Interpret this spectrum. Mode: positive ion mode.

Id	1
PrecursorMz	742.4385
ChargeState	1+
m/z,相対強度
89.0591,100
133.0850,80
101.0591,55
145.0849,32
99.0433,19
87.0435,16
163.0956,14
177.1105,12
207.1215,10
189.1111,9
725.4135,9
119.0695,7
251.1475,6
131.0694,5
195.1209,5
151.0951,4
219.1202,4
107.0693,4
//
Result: Fragments with one fitting formula: 163.0956 C7H15O4+, 145.0849 C7H13O3+, 133.0850 C6H13O3+, 131.0694 C6H11O3+, 119.0695 C5H11O3+, 101.0591 C5H9O2+, 99.0433 C5H7O2+, 89.0591 C4H9O2+, 87.0435 C4H7O2+. Observed at 238 s.

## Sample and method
Source given for the study: environmental samples
MS platform: Q Exactive
Preparation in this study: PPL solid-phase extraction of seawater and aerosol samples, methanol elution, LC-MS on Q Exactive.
Time: bloom 2B
Extract: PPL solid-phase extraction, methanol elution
Project: IIN - MART2018 Sea Spray Aerosol
